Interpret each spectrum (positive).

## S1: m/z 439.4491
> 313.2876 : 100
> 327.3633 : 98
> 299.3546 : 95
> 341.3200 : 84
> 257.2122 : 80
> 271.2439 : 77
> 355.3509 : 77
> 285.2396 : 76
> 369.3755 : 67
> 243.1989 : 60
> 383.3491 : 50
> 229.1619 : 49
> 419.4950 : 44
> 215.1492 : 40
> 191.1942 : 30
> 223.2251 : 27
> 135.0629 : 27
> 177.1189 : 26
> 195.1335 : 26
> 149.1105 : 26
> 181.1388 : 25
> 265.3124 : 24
Tentative composition C29H59O2+. Much of the strong signal is not assigned to this ion. tR 64.8 min.

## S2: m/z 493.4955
> 440.4536 : 100
> 493.4974 : 65 [precursor]
> 439.4499 : 45 [C29H59O2+]
> 95.0854 : 41 [C7H11+]
> 97.1011 : 34 [C7H13+]
> 109.1010 : 31 [C8H13+]
> 123.1166 : 20 [C9H15+]
> 111.1167 : 19 [C8H15+]
> 139.1114 : 11 [C9H15O+]
> 137.1321 : 11 [C10H17+]
> 149.1322 : 10 [C11H17+]
> 135.1166 : 10 [C10H15+]
> 125.0960 : 9 [C8H13O+]
> 153.1270 : 8 [C10H17O+]
> 96.0888 : 8
> 163.1478 : 8 [C12H19+]
> 103.0753 : 7 [C5H11O2+]
> 125.1320 : 7 [C9H17+]
> 121.1010 : 7 [C9H13+]
> 167.1427 : 6 [C11H19O+]
> 181.1583 : 6 [C12H21O+]
> 151.1478 : 6 [C11H19+]
Tentative composition C33H65O2+. Another ion of the same compound would help confirm this. (p = 0.59). tR 64.9 min.

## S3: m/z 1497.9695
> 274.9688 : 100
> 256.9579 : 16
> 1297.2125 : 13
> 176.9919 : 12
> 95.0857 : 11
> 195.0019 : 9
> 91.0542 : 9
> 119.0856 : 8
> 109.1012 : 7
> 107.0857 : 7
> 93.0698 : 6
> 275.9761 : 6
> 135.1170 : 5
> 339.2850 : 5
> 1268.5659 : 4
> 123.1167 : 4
Small ions: 135.1170 C10H15+, 119.0856 C9H11+, 109.1012 C8H13+, 107.0857 C8H11+, 95.0857 C7H11+, 93.0698 C7H9+, 91.0542 C7H7+. tR 64.9 min.

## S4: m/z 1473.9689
> 274.9689 : 100 [C3H10NaO9P2+]
> 1297.7472 : 22
> 256.9590 : 13 [C3H8NaO8P2+]
> 600.5066 : 10
> 601.5148 : 8
> 599.4889 : 7
> 434.3177 : 7
> 200.1047 : 7
> 576.4991 : 7
> 1127.5409 : 7
> 1197.1548 : 7
> 310.8379 : 6
> 173.8515 : 6
> 1184.9153 : 6
> 1197.9578 : 6
> 246.9039 : 6 [C2HO10P2+]
> 598.4843 : 6
> 1142.5939 : 6
> 439.6652 : 6
> 616.1173 : 6
> 176.9892 : 6
> 330.7466 : 6
A weak lead: CL 72:7, C81H144O17P2, [M+Na]+. (p = 0.56). tR 65.0 min.

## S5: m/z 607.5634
> 95.0854 : 100 [C7H11+]
> 109.1010 : 71 [C8H13+]
> 97.1010 : 52 [C7H13+]
> 123.1166 : 39 [C9H15+]
> 111.1167 : 30 [C8H15+]
> 267.2676 : 24 [C18H35O+]
> 96.0888 : 20
> 137.1322 : 20 [C10H17+]
> 268.2711 : 19
> 110.1043 : 18
> 98.1044 : 11
> 124.1199 : 11
> 249.2572 : 8 [C18H33+]
> 607.5628 : 8 [precursor]
> 151.1479 : 7 [C11H19+]
> 112.1200 : 7
> 138.1356 : 6
> 250.2605 : 6
> 125.1321 : 5 [C9H17+]
Ion formula C39H75O4+; adduct and structure open. Class: Glycerolipids. (p = 1.00). tR 65.1 min.

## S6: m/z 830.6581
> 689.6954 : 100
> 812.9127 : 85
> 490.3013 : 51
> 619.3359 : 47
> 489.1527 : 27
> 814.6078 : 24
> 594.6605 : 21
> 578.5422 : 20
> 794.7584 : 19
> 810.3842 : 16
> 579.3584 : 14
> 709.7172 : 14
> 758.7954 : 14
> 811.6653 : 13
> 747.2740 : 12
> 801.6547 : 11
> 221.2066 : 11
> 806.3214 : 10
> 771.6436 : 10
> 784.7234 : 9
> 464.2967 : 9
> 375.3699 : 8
A weak lead: PE 42:1, C47H92NO8P, [M+H]+. tR 65.2 min.

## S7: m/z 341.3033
> 341.3039 : 100 [precursor]
> 95.0853 : 88 [C7H11+]
> 109.1009 : 51 [C8H13+]
> 97.1010 : 31 [C7H13+]
> 123.1163 : 21 [C9H15+]
> 285.2771 : 15 [C18H37O2+]
> 111.1169 : 13 [C8H15+]
> 103.0750 : 12 [C5H11O2+]
> 137.1319 : 7 [C10H17+]
> 135.1164 : 7 [C10H15+]
> 117.0908 : 6 [C6H13O2+]
> 324.9868 : 5
> 139.1107 : 4 [C9H15O+]
> 121.1010 : 4 [C9H13+]
Likely the lipid MG 18:0 (C21H42O4, [M+H-H2O]+). (p = 0.81). tR 65.3 min.

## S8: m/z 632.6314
> 614.5978 : 100 [C42H78O2+•]
> 264.2202 : 76
> 602.6143 : 17
> 282.2197 : 8
> 368.3324 : 4
Likely the lipid Cer 42:1;O2 (C42H83NO3, [M+H-H2O]+). A better scan would help confirm this. (p = 0.77). tR 65.6 min.

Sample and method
Organism: Mus musculus
MS platform: LTQ Orbitrap Velos
Preparation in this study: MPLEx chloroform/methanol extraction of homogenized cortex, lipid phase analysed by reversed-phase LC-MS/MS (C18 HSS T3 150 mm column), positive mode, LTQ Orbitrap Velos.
Time: 4 days
Material: brain cortex
Extract: MPLEx chloroform/methanol, lipid phase
Strain: C57BL/6J
Treatment: wild-type West Nile virus
Method: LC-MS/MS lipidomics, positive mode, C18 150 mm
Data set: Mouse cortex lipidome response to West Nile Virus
